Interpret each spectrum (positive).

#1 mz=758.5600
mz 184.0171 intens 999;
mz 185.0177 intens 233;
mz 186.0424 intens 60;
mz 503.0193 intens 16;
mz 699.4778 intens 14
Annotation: Tentative formulas, best first: C41H81N3O5PS+, score 0.13. tR 17.5 min.

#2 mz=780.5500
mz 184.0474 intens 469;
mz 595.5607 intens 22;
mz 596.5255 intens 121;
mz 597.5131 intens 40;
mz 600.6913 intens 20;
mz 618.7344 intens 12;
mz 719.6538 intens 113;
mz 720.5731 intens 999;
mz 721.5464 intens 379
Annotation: Ion formula probably C44H79NO8P+. tR 17.8 min.

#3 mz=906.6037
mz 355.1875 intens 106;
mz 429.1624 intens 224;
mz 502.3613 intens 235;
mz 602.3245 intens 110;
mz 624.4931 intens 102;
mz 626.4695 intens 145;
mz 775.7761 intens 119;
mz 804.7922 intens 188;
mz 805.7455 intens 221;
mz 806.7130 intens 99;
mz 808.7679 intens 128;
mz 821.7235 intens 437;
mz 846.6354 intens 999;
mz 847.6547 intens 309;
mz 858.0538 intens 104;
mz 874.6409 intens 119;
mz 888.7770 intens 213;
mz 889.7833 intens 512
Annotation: Ion formula probably C47H89NO13P+. tR 17.9 min.

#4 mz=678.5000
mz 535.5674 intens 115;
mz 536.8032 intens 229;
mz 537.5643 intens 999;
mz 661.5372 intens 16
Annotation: Reads as inorganic or metal-containing ion. tR 18.2 min.

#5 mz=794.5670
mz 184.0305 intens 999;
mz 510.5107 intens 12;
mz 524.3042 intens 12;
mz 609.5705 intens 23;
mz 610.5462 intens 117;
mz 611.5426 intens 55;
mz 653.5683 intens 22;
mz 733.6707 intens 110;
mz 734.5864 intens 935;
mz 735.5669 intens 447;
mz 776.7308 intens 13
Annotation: Ion formula probably C45H81NO8P+. tR 18.2 min.
Peak assignments: 735.5669 = C44H80O6P+

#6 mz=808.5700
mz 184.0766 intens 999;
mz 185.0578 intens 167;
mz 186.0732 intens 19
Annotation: Ion formula probably C42H83NO11P+. tR 18.3 min.

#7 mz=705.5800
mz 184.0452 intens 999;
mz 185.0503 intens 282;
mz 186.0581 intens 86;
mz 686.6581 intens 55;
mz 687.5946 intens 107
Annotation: Ion formula probably C40H82O7P+. This scan alone may not settle the call. tR 18.4 min.

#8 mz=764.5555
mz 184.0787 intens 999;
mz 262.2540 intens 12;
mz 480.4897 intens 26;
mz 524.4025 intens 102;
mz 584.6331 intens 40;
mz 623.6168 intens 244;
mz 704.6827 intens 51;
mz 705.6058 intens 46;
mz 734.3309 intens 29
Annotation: Ion formula probably C44H79NO7P+. Some main peaks are unassigned, so the spectrum may be mixed. tR 18.5 min.

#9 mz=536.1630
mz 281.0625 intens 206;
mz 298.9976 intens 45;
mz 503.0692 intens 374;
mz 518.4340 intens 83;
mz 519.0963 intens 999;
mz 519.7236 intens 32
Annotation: Reads as siloxane background ion. This scan alone may not settle the call. tR 18.8 min.

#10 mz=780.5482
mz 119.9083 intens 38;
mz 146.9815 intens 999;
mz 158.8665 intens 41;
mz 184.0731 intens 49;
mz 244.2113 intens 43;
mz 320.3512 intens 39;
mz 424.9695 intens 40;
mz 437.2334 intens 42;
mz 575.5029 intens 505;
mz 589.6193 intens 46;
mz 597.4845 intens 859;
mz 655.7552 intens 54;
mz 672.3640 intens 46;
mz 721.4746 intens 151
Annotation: Likely formula C42H80NO8P ([M+Na]+, ion C42H80NNaO8P+). Likely class: Glycerophospholipids. tR 19.1 min.
Peak assignments: 146.9815 = C2H5NaO4P+ | 575.5029 = C37H67O4+ | 721.4746 = C39H71NaO8P+

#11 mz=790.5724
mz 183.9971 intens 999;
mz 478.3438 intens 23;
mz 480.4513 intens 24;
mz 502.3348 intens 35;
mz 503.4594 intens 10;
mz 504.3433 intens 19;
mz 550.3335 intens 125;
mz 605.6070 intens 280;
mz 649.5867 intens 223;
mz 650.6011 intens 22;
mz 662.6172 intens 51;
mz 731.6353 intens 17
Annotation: Ion formula probably C46H81NO7P+. Some main peaks are unassigned, so the spectrum may be mixed. tR 19.3 min.

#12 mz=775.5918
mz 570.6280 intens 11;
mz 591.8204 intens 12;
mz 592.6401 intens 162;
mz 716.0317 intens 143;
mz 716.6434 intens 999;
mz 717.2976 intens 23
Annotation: Ion formula probably C42H84N2O8P+. This scan alone may not settle the call. Some main peaks are unassigned, so the spectrum may be mixed. tR 19.5 min.

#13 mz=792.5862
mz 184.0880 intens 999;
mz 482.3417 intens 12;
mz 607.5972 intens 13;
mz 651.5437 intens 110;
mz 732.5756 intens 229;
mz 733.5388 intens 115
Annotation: Ion formula probably C46H83NO7P+. This scan alone may not settle the call. tR 19.5 min.
Peak assignments: 651.5437 = C40H76O4P+ | 733.5388 = C43H76NO6P+•

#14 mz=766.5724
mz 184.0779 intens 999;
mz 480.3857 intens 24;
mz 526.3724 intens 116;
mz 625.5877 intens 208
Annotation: Ion formula probably C44H81NO7P+. Some main peaks are unassigned, so the spectrum may be mixed. tR 19.7 min.

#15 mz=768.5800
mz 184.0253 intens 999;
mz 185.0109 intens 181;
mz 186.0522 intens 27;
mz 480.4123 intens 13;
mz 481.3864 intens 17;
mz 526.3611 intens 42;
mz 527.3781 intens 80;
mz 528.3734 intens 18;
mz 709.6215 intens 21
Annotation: Ion formula probably C44H81NO7P+. The selected precursor is its M+2 isotope peak. tR 19.7 min.

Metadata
Organism: Homo sapiens
MS platform: LTQ Velos ETD
Method: LC-MS/MS lipidomics, positive mode
Material: blood plasma
Title: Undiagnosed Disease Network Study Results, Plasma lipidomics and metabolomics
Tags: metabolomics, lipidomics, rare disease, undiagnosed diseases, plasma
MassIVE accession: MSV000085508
